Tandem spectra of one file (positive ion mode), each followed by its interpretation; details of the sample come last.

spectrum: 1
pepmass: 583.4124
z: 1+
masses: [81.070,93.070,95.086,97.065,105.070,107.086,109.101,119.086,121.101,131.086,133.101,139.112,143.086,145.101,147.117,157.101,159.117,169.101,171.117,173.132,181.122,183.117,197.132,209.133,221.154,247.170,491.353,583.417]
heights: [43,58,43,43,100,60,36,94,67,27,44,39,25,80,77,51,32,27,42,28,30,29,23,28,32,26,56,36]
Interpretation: Small ions: 173.132 C13H17+, 171.117 C13H15+, 169.101 C13H13+, 159.117 C12H15+, 157.101 C12H13+, 147.117 C11H15+, 145.101 C11H13+, 143.086 C11H11+, 139.112 C9H15O+, 133.101 C10H13+, 131.086 C10H11+, 121.101 C9H13+, 119.086 C9H11+, 109.101 C8H13+, 107.086 C8H11+, 105.070 C8H9+, 97.065 C6H9O+, 95.086 C7H11+, 93.070 C7H9+, 81.070 C6H9+. Candidate ion formulas, none certain: C35H55N2O5+ (100% of fragment height). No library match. It comes off at 353 s.

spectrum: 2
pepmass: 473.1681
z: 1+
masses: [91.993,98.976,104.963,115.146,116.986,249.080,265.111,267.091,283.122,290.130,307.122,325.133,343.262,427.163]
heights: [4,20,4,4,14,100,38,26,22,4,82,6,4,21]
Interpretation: Losses from the precursor: CH2O2 to 427.163. Candidate ion formulas, none certain: C16H36NaO10P2+ (87% of fragment height). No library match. It comes off at 115 s.

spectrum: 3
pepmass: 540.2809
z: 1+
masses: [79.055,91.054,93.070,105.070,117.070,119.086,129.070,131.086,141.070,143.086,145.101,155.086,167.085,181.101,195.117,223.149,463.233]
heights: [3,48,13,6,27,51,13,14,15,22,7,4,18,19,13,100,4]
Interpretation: Ion C27H42NO10+, likely [M+NH4]+ of C27H38O10; structure open. (p = 0.85). It comes off at 306 s.
Annotated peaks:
  91.054 = C7H7+
  93.070 = C7H9+
  105.070 = C8H9+
  117.070 = C9H9+
  119.086 = C9H11+
  129.070 = C10H9+
  131.086 = C10H11+
  141.070 = C11H9+
  143.086 = C11H11+
  145.101 = C11H13+
  155.086 = C12H11+
  167.085 = C13H11+
  181.101 = C14H13+
  195.117 = C15H15+
  223.149 = C17H19+

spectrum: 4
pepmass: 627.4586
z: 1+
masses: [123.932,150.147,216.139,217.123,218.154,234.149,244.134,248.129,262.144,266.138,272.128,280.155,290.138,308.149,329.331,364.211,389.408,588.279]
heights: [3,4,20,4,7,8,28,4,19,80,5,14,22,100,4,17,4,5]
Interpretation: Candidate ion formulas, none certain: C34H63N2O8+ (79% of fragment height). Under C34H63N2O8+: main product ions: 308.149 C16H22NO5+, 290.138 C16H20NO4+, 280.155 C15H22NO4+, 272.128 C16H18NO3+, 266.138 C14H20NO4+, 262.144 C15H20NO3+, 248.129 C14H18NO3+, 244.134 C15H18NO2+, 234.149 C14H20NO2+, 218.154 C14H20NO+, 217.123 C14H17O2+, 216.139 C14H18NO+. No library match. It comes off at 348 s.

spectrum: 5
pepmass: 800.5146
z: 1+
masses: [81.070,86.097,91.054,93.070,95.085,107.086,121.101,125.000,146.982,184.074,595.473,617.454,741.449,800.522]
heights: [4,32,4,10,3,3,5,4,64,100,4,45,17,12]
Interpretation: Small ions: 93.070 C7H9+, 86.097 C5H12N+. No formula scored well. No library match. It comes off at 319 s.

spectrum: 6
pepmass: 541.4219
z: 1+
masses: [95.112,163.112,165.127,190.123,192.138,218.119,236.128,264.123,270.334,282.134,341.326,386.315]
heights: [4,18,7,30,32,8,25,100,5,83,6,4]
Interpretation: Candidate ion formulas, none certain: C30H57N2O6+ (77% of fragment height). The first would be C30H53NO6 as [M+NH4]+. Under C30H57N2O6+: peaks explained: 282.134 C14H20NO5+, 264.123 C14H18NO4+, 236.128 C13H18NO3+, 218.119 C13H16NO2+, 192.138 C12H18NO+, 190.123 C12H16NO+, 165.127 C11H17O+, 163.112 C11H15O+. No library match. It comes off at 343 s.

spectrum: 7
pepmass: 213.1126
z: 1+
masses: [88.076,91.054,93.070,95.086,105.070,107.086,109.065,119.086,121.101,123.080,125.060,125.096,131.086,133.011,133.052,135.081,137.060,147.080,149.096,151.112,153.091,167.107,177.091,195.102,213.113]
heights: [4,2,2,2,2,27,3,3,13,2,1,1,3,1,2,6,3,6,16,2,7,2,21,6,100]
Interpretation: Ion C11H17O4+, likely [M+H]+ of C11H16O4; structure open. (p = 0.89). It comes off at 120 s.
Annotated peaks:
  91.054 = C7H7+
  93.070 = C7H9+
  95.086 = C7H11+
  105.070 = C8H9+
  107.086 = C8H11+
  109.065 = C7H9O+
  119.086 = C9H11+
  121.101 = C9H13+
  123.080 = C8H11O+
  125.060 = C7H9O2+
  125.096 = C8H13O+
  131.086 = C10H11+
  135.081 = C9H11O+
  137.060 = C8H9O2+
  147.080 = C10H11O+
  149.096 = C10H13O+
  151.112 = C10H15O+
  153.091 = C9H13O2+
  167.107 = C10H15O2+
  177.091 = C11H13O2+
  195.102 = C11H15O3+
  213.113 = C11H17O4+ (precursor)

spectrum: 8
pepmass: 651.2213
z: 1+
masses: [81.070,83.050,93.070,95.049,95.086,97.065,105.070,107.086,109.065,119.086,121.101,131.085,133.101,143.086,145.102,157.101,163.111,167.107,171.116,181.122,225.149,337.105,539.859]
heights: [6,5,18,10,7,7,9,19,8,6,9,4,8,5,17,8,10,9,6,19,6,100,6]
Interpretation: [2M+Na]+ of C18H18O5; best candidate, uncertain: Diethylene glycol dibenzoate, O=C(OCCOCCOC(=O)c1ccccc1)c1ccccc1. This ion alone may not settle the call. (p = 0.65). It comes off at 300 s.
Annotated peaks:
  81.070 = C6H9+
  83.050 = C5H7O+
  93.070 = C7H9+
  95.049 = C6H7O+
  95.086 = C7H11+
  97.065 = C6H9O+
  105.070 = C8H9+
  107.086 = C8H11+
  109.065 = C7H9O+
  119.086 = C9H11+
  121.101 = C9H13+
  131.085 = C10H11+
  133.101 = C10H13+
  143.086 = C11H11+
  145.102 = C11H13+
  157.101 = C12H13+
  163.111 = C11H15O+
  167.107 = C10H15O2+
  171.116 = C13H15+
  181.122 = C11H17O2+
  225.149 = C13H21O3+
  337.105 = C18H18NaO5+

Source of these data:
Organism or sample type: Cucumis melo (melon)
Acquired on: Q Exactive
Material: leaves
Time: 5 days
Treatment: Bacillus subtilis 3610 alone
Title: bacterized leaves
Keywords: Leaves changes after bacterization
